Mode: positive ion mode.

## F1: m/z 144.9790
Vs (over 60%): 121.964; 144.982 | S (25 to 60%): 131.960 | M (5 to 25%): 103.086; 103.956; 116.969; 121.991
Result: Reads as inorganic or metal-containing ion. It comes off at 9.4 min.

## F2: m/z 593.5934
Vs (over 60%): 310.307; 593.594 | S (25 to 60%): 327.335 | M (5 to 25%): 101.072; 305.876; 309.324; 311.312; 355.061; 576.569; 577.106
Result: Tentatively CCCCCCCCCCCCCCCCCC(=O)NCCNC(=O)CCCCCCCCCCCCCCCCC or a related isomer (C38H76N2O2, [M+H]+). A better scan would help confirm this. It comes off at 9.4 min.
Candidates for C38H76N2O2 [M+H]+, with the chance of each: CCCCCCCCCCCCCCCCCC(=O)NCCNC(=O)CCCCCCCCCCCCCCCCC (54%); other (46%)

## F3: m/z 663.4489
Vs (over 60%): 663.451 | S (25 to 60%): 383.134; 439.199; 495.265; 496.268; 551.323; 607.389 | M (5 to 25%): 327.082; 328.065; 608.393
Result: Main product ions: 607.389 C38H56O4P+, 495.265 C30H40O4P+. Ion C42H64O4P+, likely [M+H]+ of C42H63O4P; structure open. It comes off at 9.4 min.
Candidates for C42H63O4P [M+H]+, with the chance of each: Tris(2,4-di-tert-butylphenyl)phosphate, CC(C)(C)c1ccc(OP(=O)(Oc2ccc(C(C)(C)C)cc2C(C)(C)C)Oc2ccc(C(C)(C)C)cc2C(C)(C)C)c(C(C)(C)C)c1 (38%); tris(2,6-ditert-butylphenyl) phosphate, CC(C)(C)c1cccc(C(C)(C)C)c1OP(=O)(Oc1c(C(C)(C)C)cccc1C(C)(C)C)Oc1c(C(C)(C)C)cccc1C(C)(C)C (4%); other (58%)

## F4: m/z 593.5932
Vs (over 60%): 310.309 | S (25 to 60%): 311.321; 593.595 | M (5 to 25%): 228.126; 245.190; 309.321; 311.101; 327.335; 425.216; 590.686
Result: Assigned ions: 327.335 C20H43N2O+, 310.309 C20H40NO+, 245.190 C17H25O+. Best ion formula, uncertain: C38H77N2O2+. It comes off at 9.4 min.
Candidates for C38H76N2O2 [M+H]+, with the chance of each: CCCCCCCCCCCCCCCCCC(=O)NCCNC(=O)CCCCCCCCCCCCCCCCC (39%); CC(C)CCCCCCCCCCCCCCC(=O)NCCNC(=O)CCCCCCCCCCCCCCC(C)C (8%); other (53%)

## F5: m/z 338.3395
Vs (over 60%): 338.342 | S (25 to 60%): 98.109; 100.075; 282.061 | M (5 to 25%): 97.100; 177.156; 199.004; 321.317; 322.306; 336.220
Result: Best ion formula, uncertain: C22H44NO+. A better scan would help confirm this. It comes off at 9.5 min.

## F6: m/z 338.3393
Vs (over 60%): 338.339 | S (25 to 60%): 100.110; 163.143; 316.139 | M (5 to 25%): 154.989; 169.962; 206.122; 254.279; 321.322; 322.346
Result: Best ion formula, uncertain: C22H44NO+. A better scan would help confirm this. It comes off at 9.6 min.

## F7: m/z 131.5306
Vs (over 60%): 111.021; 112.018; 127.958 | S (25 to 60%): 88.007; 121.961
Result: Reads as inorganic or metal-containing ion. A better scan would help confirm this. It comes off at 9.6 min.

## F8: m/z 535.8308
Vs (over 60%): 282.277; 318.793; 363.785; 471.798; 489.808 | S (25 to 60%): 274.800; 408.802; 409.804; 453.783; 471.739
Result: No annotation. It comes off at 9.8 min.

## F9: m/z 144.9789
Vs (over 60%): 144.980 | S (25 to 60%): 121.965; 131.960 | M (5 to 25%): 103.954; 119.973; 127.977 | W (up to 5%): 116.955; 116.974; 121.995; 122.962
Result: Reads as inorganic or metal-containing ion. It comes off at 9.9 min.

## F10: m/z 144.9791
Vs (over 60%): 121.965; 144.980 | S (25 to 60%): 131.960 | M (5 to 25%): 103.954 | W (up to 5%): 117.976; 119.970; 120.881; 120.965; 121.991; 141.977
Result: Reads as inorganic or metal-containing ion. It comes off at 9.9 min.

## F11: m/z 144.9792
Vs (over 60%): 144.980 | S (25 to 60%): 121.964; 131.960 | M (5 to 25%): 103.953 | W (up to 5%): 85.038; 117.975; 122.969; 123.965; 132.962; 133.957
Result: Reads as inorganic or metal-containing ion. It comes off at 9.9 min.

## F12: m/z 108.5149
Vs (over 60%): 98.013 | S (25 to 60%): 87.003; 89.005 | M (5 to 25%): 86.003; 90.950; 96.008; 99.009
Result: No confident match or formula. It comes off at 10.0 min.

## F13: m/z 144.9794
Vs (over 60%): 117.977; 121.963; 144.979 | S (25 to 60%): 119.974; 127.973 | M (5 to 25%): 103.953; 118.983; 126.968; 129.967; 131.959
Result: Reads as inorganic or metal-containing ion. It comes off at 10.0 min.

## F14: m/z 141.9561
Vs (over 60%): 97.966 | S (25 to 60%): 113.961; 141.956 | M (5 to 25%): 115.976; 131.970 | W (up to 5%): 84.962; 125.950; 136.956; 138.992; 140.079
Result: Reads as inorganic or metal-containing ion. It comes off at 10.0 min.

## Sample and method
Sample origin: Homo sapiens
Instrument: maXis
Preparation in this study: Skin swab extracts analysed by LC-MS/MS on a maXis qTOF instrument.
Material: skin swab extract
Title: skin swabs
